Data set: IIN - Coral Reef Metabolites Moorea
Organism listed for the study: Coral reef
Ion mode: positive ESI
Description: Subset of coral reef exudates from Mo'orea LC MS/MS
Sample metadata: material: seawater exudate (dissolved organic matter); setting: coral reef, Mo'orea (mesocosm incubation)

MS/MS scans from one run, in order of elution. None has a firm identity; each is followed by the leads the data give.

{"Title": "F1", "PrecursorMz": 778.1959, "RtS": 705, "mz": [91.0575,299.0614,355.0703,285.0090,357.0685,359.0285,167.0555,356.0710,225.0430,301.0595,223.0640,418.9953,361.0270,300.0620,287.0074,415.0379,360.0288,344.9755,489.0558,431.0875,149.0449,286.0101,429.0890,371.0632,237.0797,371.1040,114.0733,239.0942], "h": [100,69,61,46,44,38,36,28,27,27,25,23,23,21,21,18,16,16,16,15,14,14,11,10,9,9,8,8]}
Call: Reads as siloxane background ion.

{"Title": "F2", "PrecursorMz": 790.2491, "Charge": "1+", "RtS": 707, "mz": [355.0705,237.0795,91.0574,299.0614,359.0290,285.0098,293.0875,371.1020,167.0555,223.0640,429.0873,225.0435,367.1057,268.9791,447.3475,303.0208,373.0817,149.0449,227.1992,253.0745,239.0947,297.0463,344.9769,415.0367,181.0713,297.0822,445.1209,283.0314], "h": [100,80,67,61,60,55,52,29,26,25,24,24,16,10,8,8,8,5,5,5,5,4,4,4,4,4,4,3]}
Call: Reads as siloxane background ion.

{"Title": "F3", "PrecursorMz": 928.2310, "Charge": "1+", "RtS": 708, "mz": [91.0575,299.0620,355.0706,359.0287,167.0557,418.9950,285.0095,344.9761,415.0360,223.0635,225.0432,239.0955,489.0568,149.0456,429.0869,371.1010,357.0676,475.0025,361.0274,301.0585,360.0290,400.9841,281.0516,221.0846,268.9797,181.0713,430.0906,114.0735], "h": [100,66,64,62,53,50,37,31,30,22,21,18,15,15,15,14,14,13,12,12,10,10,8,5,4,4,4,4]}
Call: Reads as siloxane background ion.

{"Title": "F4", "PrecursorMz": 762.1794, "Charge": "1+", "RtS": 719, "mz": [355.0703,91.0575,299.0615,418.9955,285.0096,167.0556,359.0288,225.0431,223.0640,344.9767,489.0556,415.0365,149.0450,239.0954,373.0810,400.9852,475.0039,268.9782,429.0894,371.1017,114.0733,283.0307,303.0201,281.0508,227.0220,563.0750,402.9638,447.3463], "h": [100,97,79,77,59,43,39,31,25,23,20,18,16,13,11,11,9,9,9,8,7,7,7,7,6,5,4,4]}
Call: Reads as siloxane background ion.

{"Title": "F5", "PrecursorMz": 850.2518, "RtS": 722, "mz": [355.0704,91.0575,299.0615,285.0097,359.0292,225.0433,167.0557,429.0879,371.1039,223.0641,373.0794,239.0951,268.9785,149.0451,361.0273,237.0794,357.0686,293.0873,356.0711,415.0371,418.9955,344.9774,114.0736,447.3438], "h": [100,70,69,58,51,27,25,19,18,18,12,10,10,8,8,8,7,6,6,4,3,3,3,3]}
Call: Reads as siloxane background ion.

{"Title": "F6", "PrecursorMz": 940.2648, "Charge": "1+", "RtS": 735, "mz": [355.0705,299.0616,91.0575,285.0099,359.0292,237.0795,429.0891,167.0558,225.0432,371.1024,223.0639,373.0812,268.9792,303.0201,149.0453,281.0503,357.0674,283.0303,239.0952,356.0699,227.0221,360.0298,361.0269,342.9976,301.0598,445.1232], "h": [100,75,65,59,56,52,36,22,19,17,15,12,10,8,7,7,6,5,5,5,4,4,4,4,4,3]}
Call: Reads as siloxane background ion.

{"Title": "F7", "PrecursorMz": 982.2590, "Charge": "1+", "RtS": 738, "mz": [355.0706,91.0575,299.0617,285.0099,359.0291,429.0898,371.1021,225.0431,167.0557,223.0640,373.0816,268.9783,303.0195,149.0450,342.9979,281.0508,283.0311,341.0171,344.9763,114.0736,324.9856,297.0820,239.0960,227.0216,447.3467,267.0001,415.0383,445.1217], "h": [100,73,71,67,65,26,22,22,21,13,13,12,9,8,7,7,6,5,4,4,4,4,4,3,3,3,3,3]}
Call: Reads as siloxane background ion.

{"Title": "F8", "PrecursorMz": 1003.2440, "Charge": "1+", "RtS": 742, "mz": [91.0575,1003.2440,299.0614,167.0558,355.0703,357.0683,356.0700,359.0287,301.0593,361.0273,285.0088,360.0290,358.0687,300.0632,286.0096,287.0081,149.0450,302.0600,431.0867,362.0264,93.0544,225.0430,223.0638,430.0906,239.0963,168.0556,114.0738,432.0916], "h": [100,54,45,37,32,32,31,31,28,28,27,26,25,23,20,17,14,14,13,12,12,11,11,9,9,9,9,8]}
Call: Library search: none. No formula scored well. Fragments with one fitting formula: 168.0556 C10H6N3+, 149.0450 C5H9O5+, 93.0544 C3H9O3+.

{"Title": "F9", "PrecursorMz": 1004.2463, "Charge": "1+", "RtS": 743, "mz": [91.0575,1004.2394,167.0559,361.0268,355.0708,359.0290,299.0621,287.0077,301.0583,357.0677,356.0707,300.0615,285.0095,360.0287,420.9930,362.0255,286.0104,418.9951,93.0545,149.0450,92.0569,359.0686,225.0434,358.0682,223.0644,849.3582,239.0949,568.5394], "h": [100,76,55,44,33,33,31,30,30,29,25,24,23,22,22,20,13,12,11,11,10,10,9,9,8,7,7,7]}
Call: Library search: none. No formula scored well. Fragments with one fitting formula: 149.0450 C5H9O5+, 93.0545 C3H9O3+.

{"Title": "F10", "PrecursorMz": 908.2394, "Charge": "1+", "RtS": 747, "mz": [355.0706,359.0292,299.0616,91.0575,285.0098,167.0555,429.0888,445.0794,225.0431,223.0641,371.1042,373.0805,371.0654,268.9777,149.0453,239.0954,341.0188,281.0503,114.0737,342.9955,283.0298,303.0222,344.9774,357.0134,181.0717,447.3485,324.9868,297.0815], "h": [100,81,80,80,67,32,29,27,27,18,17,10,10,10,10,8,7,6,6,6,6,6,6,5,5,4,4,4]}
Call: Reads as siloxane background ion.

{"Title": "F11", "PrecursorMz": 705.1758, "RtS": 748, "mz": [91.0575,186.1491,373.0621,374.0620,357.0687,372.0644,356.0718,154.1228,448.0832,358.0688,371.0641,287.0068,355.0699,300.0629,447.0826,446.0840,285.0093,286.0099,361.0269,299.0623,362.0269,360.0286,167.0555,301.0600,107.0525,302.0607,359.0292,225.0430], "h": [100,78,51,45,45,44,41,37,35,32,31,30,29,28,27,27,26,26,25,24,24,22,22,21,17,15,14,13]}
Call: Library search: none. No formula scored well. Fragments with one fitting formula: 154.1228 C9H16NO+.

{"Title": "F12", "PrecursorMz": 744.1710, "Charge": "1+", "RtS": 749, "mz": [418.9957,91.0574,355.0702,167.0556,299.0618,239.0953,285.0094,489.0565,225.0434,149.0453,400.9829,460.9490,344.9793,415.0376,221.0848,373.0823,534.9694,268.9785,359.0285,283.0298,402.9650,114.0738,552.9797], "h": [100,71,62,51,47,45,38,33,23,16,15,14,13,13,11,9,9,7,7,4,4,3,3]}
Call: Reads as siloxane background ion.

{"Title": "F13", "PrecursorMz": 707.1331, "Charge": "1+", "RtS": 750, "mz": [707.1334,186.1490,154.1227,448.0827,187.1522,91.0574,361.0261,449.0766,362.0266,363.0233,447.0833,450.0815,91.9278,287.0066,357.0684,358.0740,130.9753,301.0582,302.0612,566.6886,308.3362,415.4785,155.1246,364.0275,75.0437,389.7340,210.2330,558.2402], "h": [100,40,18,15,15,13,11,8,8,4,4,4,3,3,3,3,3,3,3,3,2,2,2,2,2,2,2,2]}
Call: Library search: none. No formula scored well. Fragments with one fitting formula: 154.1227 C9H16NO+, 75.0437 C3H7O2+.

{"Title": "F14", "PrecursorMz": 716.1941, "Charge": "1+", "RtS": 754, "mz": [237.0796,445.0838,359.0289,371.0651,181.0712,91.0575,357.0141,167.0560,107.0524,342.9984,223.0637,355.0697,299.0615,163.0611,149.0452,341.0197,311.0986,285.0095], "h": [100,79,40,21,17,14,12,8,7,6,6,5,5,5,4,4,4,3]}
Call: Reads as siloxane background ion. A better scan would help confirm this.

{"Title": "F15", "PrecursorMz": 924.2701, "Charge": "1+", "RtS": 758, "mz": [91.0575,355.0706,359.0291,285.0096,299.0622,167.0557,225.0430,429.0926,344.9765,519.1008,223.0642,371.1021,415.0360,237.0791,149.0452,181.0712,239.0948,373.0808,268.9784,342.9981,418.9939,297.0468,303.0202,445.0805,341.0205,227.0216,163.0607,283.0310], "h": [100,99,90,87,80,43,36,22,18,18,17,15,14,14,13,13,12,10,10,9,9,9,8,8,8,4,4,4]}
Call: Reads as siloxane background ion.

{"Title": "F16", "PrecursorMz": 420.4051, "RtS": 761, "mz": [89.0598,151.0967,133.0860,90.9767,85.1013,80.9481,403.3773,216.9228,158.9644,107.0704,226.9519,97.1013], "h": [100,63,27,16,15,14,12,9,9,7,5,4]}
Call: [M+NH4]+ of C24H50O4; a weak lead is 2-[2-(2-octadecoxyethoxy)ethoxy]ethanol, CCCCCCCCCCCCCCCCCCOCCOCCOCCO or something close to it.
Annotated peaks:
  403.3773: C24H51O4+ loss of NH3
  151.0967: C6H15O4+
  107.0704: C4H11O3+
  97.1013: C7H13+
  85.1013: C6H13+
Chance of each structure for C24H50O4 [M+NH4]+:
  2-[2-(2-octadecoxyethoxy)ethoxy]ethanol, CCCCCCCCCCCCCCCCCCOCCOCCOCCO, p=0.64
  CC(C)CCCCCCCCCCCCCCCOCCOCCOCCO (in silico), p=0.03
  none of these, p=0.33

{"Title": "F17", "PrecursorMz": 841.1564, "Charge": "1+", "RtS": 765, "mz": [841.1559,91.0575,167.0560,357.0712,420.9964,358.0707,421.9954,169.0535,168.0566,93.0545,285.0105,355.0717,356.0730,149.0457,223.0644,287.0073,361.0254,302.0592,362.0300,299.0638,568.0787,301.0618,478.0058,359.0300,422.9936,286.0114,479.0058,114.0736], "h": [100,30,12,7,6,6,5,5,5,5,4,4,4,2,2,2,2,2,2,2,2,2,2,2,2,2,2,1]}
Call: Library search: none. No formula scored well. Fragments with one fitting formula: 149.0457 C6H5N4O+, 93.0545 C3H9O3+.

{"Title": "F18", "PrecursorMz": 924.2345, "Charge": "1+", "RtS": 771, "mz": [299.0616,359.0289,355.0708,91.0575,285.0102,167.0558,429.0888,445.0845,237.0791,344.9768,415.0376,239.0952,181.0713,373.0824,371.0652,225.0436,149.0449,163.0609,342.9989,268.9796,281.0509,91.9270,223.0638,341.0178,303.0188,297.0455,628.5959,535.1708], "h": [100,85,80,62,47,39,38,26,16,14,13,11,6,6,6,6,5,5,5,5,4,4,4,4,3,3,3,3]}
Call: Reads as siloxane background ion.

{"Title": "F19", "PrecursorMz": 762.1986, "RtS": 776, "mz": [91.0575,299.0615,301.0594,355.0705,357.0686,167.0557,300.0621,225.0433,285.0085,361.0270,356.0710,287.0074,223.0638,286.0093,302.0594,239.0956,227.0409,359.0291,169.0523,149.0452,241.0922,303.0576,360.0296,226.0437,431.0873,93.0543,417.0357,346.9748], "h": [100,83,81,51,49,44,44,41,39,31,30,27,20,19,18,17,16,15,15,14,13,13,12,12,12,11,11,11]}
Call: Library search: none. No formula scored well. Fragments with one fitting formula: 93.0543 C3H9O3+.
